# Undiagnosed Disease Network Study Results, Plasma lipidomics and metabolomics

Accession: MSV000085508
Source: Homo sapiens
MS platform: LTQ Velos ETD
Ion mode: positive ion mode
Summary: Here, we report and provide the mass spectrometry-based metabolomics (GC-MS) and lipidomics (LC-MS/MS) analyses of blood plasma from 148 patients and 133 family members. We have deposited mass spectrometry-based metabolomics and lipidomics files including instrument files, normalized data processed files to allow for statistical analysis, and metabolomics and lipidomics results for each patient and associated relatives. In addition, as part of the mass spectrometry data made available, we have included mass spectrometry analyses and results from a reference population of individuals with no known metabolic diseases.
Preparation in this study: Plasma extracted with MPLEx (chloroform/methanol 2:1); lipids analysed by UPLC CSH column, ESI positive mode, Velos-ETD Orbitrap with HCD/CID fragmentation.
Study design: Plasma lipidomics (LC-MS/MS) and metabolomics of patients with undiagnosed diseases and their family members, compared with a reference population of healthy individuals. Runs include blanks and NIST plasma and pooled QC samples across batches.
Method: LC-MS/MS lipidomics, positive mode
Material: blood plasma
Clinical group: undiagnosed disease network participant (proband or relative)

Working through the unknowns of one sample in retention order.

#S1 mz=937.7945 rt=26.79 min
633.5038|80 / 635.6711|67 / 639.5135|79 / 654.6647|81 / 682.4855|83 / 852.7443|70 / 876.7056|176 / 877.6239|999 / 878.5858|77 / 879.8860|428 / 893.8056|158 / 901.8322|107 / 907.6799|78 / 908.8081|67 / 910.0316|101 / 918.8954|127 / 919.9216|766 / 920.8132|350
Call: Best ion formula, uncertain: C59H105N2O6+. This ion alone may not settle the call.

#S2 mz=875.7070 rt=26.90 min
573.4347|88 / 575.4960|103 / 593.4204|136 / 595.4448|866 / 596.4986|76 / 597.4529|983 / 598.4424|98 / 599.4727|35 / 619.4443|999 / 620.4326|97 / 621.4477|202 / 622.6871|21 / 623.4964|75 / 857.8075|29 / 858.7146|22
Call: The ion is C55H96NaO6+. A better scan would help confirm this.

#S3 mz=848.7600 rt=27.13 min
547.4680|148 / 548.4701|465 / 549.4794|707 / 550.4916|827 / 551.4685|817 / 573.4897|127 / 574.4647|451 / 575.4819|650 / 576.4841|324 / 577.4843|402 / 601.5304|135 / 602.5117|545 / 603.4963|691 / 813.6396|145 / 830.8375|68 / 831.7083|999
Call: Best ion formula, uncertain: C53H100NO6+. What was isolated is the M+2 isotope of that ion.

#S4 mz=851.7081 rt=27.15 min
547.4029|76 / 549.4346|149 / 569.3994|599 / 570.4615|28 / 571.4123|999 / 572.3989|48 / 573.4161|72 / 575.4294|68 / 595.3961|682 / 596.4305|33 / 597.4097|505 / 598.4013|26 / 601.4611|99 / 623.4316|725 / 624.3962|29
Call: The ion is C53H96NaO6+. A better scan would help confirm this. Some main peaks are unassigned, so the spectrum may be mixed.

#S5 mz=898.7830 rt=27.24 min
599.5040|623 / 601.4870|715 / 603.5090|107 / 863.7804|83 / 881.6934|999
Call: Best ion formula, uncertain: C57H104NO6+.

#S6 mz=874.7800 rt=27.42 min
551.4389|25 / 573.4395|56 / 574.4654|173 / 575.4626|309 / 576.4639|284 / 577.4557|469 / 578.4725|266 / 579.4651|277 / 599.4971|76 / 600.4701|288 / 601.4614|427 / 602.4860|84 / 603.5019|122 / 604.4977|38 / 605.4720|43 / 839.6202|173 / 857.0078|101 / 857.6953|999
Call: Best ion formula, uncertain: C55H104NO6+. A better scan would help confirm this. Some main peaks are unassigned, so the spectrum may be mixed.

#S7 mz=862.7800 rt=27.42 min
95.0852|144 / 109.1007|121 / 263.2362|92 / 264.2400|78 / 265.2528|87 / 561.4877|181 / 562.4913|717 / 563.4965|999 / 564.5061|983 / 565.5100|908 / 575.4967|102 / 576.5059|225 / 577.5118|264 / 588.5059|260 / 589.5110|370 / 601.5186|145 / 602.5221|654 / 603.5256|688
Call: Low-mass fragments fit 109.1007 C8H13+, 95.0852 C7H11+.

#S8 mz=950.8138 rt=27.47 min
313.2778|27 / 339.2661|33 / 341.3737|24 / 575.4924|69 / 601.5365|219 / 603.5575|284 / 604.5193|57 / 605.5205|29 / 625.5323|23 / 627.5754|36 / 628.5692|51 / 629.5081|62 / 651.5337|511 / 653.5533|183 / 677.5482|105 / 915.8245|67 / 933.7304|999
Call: The ion is C61H108NO6+.

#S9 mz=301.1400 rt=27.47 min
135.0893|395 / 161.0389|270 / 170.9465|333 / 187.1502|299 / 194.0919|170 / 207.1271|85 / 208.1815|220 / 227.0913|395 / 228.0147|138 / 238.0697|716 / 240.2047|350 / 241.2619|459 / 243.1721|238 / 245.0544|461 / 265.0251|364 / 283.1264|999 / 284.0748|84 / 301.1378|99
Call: The ion is C16H22NaO4+. This ion alone may not settle the call. Some main peaks are unassigned, so the spectrum may be mixed.

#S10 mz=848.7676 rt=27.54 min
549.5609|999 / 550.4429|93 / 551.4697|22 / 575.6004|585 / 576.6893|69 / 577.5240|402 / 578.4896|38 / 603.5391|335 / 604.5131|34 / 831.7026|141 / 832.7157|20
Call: Best ion formula, uncertain: C53H102NO6+.
Peak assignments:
  m/z 549.5609 C37H73O2+

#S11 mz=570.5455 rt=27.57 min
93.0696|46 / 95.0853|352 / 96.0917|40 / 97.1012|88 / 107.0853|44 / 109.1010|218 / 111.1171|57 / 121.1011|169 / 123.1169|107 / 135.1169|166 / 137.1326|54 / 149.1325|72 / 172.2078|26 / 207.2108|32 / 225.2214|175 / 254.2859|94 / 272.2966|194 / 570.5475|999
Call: Best ion formula, uncertain: C35H72NO4+. A better scan would help confirm this.
Peak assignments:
  m/z 93.0696 C7H9+
  m/z 95.0853 C7H11+
  m/z 97.1012 C7H13+
  m/z 107.0853 C8H11+
  m/z 109.1010 C8H13+
  m/z 111.1171 C8H15+
  m/z 121.1011 C9H13+
  m/z 123.1169 C9H15+
  m/z 135.1169 C10H15+
  m/z 137.1326 C10H17+
  m/z 149.1325 C11H17+
  m/z 207.2108 C15H27+
  m/z 225.2214 C15H29O+
  m/z 570.5475 precursor

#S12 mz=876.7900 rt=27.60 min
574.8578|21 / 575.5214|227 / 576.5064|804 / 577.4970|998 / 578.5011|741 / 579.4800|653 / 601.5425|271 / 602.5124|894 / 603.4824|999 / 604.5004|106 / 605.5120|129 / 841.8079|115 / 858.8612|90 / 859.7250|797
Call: Best ion formula, uncertain: C55H104NO6+. What was isolated is the M+2 isotope of that ion.

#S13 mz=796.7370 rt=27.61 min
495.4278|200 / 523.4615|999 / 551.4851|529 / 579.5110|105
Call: The ion is C49H98NO6+.

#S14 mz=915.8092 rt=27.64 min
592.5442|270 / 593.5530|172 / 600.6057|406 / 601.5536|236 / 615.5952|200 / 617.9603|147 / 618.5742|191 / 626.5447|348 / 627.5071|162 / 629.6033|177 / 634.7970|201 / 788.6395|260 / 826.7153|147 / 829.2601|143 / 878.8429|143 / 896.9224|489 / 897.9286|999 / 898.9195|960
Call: Best ion formula, uncertain: C57H107N2O6+. This ion alone may not settle the call.

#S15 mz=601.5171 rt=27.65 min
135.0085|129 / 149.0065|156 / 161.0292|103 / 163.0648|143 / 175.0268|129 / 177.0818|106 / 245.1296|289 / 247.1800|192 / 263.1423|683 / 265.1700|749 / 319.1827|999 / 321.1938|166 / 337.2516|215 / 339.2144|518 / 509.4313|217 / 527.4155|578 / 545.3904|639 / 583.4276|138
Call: Best ion formula, uncertain: C39H69O4+. A better scan would help confirm this. Some main peaks are unassigned, so the spectrum may be mixed.

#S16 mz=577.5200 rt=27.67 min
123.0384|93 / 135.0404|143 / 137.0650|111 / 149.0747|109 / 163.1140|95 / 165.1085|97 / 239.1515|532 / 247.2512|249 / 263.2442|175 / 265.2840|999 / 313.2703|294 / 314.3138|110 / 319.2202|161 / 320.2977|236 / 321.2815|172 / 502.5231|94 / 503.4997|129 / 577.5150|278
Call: The ion is C37H69O4+. A better scan would help confirm this. Some main peaks are unassigned, so the spectrum may be mixed.

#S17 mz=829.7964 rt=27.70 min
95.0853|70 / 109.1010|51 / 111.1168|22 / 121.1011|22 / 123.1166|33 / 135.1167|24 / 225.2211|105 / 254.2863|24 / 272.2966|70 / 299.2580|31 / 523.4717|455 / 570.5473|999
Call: Low-mass fragments fit 109.1010 C8H13+, 95.0853 C7H11+.

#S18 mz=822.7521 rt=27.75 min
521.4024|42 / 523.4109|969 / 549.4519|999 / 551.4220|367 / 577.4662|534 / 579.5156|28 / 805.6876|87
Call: The ion is C51H100NO6+. A better scan would help confirm this. Some main peaks are unassigned, so the spectrum may be mixed.

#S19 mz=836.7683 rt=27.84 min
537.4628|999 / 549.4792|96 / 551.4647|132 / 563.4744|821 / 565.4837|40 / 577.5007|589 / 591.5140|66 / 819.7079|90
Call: The ion is C52H102NO6+. A better scan would help confirm this. Some main peaks are unassigned, so the spectrum may be mixed.

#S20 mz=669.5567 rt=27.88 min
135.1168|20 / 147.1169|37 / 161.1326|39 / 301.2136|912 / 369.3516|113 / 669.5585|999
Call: Tentatively the lipid CE 18:3 (C45H74O2, [M+Na]+).
Peak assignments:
  m/z 147.1169 C11H15+
  m/z 161.1326 C12H17+
  m/z 301.2136 C18H30NaO2+
  m/z 369.3516 C27H45+
  m/z 669.5585 precursor

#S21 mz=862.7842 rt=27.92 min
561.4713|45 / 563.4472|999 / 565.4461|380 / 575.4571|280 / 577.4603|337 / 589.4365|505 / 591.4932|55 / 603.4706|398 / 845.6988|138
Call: The ion is C54H104NO6+. A better scan would help confirm this. Some main peaks are unassigned, so the spectrum may be mixed.

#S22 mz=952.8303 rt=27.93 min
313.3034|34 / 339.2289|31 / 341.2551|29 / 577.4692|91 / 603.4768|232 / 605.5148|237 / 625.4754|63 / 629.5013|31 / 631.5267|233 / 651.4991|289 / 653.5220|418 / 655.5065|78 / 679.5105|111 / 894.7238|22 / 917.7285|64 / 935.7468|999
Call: Best ion formula, uncertain: C61H110NO6+. Some main peaks are unassigned, so the spectrum may be mixed.

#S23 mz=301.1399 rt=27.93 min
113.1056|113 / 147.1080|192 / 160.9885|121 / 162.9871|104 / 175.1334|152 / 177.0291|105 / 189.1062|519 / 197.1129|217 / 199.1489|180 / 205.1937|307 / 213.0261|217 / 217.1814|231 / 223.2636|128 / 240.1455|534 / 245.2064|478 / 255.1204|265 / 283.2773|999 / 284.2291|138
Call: Best ion formula, uncertain: C16H22NaO4+. A better scan would help confirm this. Some main peaks are unassigned, so the spectrum may be mixed.

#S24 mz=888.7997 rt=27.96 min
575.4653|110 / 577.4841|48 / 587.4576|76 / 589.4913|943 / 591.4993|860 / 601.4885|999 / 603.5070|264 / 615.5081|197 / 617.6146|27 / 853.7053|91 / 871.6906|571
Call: The ion is C56H106NO6+. A better scan would help confirm this. Some main peaks are unassigned, so the spectrum may be mixed.

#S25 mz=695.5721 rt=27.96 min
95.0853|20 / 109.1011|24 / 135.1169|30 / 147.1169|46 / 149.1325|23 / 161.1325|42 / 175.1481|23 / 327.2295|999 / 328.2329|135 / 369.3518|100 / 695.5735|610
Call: Likely the lipid CE 20:4 (C47H76O2, [M+Na]+).
Peak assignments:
  m/z 147.1169 C11H15+
  m/z 161.1325 C12H17+
  m/z 327.2295 C20H32NaO2+
  m/z 369.3518 C27H45+
  m/z 695.5735 precursor
